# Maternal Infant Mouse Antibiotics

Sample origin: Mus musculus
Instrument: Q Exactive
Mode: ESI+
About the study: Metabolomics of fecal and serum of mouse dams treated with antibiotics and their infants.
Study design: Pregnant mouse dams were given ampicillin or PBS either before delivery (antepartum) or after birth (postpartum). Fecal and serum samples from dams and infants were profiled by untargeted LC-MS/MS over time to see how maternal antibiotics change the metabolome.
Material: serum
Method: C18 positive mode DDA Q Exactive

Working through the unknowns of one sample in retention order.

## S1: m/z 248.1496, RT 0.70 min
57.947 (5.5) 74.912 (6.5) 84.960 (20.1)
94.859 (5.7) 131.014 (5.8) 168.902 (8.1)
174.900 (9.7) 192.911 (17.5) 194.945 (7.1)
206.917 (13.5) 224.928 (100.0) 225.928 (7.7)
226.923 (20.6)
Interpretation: Best ion formula, uncertain: C11H22NO5+. The call may need more than this one scan. Much of the strong signal is not assigned to this ion.

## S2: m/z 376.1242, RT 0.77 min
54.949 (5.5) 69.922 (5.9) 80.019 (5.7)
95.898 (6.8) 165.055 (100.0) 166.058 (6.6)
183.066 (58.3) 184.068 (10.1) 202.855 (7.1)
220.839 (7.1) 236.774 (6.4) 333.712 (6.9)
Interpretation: C15H22NO10+; most likely C15H18O10 as [M+NH4]+. No structure assigned. A better scan would help confirm this. Confidence 0.93.
Annotated peaks: 183.066 C9H11O4+; 165.055 C9H9O3+

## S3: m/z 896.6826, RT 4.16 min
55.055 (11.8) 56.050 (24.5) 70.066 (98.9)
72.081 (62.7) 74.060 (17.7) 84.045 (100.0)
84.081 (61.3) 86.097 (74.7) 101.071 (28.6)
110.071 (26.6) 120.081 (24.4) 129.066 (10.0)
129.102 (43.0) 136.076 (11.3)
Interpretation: Fragments with one fitting formula: 136.076 C8H10NO+, 129.102 C6H13N2O+, 129.066 C5H9N2O2+, 120.081 C8H10N+, 110.071 C5H8N3+, 101.071 C4H9N2O+, 86.097 C5H12N+, 84.081 C5H10N+, 84.045 C4H6NO+, 74.060 C3H8NO+, 72.081 C4H10N+, 70.066 C4H8N+.

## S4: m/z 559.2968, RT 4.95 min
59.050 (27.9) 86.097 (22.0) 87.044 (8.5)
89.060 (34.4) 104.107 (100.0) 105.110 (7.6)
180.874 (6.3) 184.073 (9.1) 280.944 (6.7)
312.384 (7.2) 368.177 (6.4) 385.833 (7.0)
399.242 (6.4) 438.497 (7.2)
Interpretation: Fragments with one fitting formula: 104.107 C5H14NO+, 89.060 C4H9O2+, 87.044 C4H7O2+, 86.097 C5H12N+, 59.050 C3H7O+.

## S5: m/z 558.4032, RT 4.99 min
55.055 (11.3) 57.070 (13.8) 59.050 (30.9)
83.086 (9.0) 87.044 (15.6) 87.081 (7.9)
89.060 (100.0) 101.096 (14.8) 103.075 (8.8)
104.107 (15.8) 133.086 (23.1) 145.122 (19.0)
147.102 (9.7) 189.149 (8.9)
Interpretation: Fragments with one fitting formula: 147.102 C7H15O3+, 145.122 C8H17O2+, 133.086 C6H13O3+, 104.107 C5H14NO+, 103.075 C5H11O2+, 101.096 C6H13O+, 89.060 C4H9O2+, 87.081 C5H11O+, 87.044 C4H7O2+, 83.086 C6H11+, 59.050 C3H7O+, 57.070 C4H9+, 55.055 C4H7+.

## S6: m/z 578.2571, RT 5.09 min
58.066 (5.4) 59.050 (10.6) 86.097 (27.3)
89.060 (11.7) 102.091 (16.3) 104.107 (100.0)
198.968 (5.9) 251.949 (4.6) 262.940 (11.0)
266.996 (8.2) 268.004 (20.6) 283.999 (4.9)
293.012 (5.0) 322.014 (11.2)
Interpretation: Fragments with one fitting formula: 104.107 C5H14NO+, 102.091 C5H12NO+, 89.060 C4H9O2+, 86.097 C5H12N+, 59.050 C3H7O+, 58.066 C3H8N+.

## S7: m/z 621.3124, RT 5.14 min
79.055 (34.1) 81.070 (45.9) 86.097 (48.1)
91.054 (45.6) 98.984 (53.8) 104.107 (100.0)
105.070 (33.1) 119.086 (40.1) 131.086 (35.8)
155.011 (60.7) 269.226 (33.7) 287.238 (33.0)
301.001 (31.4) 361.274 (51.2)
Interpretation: Fragments with one fitting formula: 131.086 C10H11+, 119.086 C9H11+, 105.070 C8H9+, 104.107 C5H14NO+, 91.054 C7H7+, 86.097 C5H12N+, 81.070 C6H9+, 79.055 C6H7+.

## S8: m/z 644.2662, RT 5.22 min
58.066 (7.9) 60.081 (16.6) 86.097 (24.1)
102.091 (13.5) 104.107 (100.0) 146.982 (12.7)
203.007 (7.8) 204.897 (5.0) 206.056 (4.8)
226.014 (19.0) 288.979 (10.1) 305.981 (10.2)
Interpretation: Fragments with one fitting formula: 104.107 C5H14NO+, 102.091 C5H12NO+, 86.097 C5H12N+, 60.081 C3H10N+, 58.066 C3H8N+.
